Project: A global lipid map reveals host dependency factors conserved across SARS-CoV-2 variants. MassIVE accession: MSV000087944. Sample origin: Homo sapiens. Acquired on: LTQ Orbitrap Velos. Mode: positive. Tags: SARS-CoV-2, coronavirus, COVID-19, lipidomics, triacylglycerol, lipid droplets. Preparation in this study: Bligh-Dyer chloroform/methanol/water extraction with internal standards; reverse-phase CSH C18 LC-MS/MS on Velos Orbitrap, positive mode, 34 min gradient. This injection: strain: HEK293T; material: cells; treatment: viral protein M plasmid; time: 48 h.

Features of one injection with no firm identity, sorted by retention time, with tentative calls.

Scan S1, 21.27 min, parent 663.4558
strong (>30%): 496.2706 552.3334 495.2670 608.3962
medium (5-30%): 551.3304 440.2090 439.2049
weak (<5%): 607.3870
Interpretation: Fragments: 551.3304 C34H48O4P+, 495.2670 C30H40O4P+. Likely Tris(2,4-di-tert-butylphenyl)phosphate, CC(C)(C)c1ccc(OP(=O)(Oc2ccc(C(C)(C)C)cc2C(C)(C)C)Oc2ccc(C(C)(C)C)cc2C(C)(C)C)c(C(C)(C)C)c1 (C42H63O4P, [M+H]+).

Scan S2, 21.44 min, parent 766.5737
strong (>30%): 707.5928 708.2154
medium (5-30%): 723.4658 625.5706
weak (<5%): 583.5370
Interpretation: Tentative composition C44H81NO7P+. A better scan would help confirm this. Much of the strong signal is not assigned to this ion.

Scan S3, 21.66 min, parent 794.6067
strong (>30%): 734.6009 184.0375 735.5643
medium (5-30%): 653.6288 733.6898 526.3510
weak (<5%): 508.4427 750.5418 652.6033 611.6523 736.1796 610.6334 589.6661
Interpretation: Tentative composition C46H85NO7P+. Class: Glycerophospholipids. A better scan would help confirm this.

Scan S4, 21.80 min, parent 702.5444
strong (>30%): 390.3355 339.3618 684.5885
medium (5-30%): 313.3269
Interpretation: Tentative composition C39H77NO7P+. A better scan would help confirm this.

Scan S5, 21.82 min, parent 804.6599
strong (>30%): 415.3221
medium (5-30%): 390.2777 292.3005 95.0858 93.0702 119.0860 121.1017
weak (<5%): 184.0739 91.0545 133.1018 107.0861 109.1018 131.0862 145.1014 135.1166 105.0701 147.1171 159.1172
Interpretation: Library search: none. Formula: undetermined. Fragments with one fitting formula: 119.0860 C9H11+, 95.0858 C7H11+, 93.0702 C7H9+.

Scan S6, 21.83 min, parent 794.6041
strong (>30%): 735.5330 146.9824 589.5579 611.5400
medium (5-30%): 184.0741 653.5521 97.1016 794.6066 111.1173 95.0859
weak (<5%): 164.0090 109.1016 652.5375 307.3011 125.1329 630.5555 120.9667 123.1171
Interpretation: Tentatively the lipid PC O-36:2 (C44H86NO7P, [M+Na]+).

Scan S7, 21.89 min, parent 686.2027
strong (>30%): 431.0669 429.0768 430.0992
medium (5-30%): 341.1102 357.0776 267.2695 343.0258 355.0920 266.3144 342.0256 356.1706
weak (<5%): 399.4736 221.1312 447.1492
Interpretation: Likely siloxane background ion. A better scan would help confirm this.

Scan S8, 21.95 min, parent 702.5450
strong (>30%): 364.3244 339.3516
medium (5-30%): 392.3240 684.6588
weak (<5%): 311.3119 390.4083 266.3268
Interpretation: Tentative composition C39H77NO7P+. A better scan would help confirm this.

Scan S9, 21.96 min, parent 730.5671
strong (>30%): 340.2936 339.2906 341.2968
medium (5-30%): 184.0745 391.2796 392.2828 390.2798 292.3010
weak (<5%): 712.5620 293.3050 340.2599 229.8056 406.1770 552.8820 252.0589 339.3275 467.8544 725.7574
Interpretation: Tentative composition C41H79NO7P+. The selected precursor is its M+2 isotope peak.

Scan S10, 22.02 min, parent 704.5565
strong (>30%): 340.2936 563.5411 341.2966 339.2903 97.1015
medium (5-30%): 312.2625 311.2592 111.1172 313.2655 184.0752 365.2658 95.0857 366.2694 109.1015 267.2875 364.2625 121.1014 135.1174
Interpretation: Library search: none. Formula: undetermined. Fragments with one fitting formula: 111.1172 C8H15+, 97.1015 C7H13+, 95.0857 C7H11+.

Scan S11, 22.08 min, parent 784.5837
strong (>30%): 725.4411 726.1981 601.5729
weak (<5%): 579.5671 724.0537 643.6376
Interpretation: Tentative composition C42H84NNaO8P+. A better scan would help confirm this. Much of the strong signal is not assigned to this ion.

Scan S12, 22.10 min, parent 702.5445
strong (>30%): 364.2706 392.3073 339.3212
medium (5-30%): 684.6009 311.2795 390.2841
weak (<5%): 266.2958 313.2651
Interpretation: Ion formula C39H77NO7P+; adduct and structure open. A better scan would help confirm this.

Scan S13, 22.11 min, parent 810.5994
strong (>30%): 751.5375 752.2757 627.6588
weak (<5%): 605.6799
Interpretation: Ion formula C44H86NNaO8P+; adduct and structure open. A better scan would help confirm this. Much of the strong signal is not assigned to this ion.

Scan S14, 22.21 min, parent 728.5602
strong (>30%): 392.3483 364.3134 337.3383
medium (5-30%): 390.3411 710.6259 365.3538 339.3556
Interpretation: Tentative composition C41H79NO7P+. A better scan would help confirm this. Much of the strong signal is not assigned to this ion.

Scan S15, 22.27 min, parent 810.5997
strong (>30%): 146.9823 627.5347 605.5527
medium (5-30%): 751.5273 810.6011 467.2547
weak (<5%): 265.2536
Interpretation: Ion formula C44H86NNaO8P+; adduct and structure open. A better scan would help confirm this.

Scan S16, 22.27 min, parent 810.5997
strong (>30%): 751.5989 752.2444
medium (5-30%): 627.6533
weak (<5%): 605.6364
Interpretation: Likely the lipid PC 36:1 (C44H86NO8P, [M+Na]+). A better scan would help confirm this.

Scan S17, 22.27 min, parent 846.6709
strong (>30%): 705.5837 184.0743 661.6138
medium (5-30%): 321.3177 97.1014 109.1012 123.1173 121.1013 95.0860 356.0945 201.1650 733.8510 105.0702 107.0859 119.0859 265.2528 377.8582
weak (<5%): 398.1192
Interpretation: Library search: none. Formula: undetermined. Fragments with one fitting formula: 123.1173 C9H15+, 109.1012 C8H13+, 97.1014 C7H13+.

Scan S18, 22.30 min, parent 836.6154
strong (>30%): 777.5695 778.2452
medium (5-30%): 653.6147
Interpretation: Tentative composition C46H88NNaO8P+. A better scan would help confirm this.

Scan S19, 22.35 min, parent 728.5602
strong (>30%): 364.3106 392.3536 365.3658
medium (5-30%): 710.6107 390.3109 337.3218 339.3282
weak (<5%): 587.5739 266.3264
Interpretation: Tentatively the lipid PE 36:1 (C41H80NO8P, [M+H-H2O]+).

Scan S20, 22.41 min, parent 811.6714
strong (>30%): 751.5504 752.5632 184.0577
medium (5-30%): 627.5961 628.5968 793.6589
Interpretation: Tentative composition C47H92N2O6P+. A better scan would help confirm this. Much of the strong signal is not assigned to this ion.

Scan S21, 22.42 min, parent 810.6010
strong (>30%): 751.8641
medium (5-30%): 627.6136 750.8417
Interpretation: Tentative composition C44H86NNaO8P+. A better scan would help confirm this. Much of the strong signal is not assigned to this ion.

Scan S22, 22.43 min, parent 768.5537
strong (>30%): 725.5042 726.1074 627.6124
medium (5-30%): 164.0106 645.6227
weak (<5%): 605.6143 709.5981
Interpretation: Ion formula C41H80NNaO8P+; adduct and structure open. A better scan would help confirm this. Much of the strong signal is not assigned to this ion.

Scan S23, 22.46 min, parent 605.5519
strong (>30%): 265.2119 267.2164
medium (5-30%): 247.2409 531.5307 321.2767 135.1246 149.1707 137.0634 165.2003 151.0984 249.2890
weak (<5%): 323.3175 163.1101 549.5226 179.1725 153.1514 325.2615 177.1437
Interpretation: Tentative composition C39H73O4+. A better scan would help confirm this. Much of the strong signal is not assigned to this ion.

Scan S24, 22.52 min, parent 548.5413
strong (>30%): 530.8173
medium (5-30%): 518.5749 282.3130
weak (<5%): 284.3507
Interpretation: Ion formula C36H70NO2+; adduct and structure open. A better scan would help confirm this. Much of the strong signal is not assigned to this ion.

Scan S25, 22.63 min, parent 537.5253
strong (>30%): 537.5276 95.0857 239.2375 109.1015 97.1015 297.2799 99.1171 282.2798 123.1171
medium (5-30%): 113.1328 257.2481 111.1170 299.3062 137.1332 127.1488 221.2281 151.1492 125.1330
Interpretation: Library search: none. Ranked ion formulas (unconfirmed): C35H69O3+ (score 0.85, explains 83%). Top candidate: [M+H]+ of C35H68O3. Under C35H69O3+: peaks explained: 239.2375 C16H31O+, 109.1015 C8H13+, 95.0857 C7H11+.
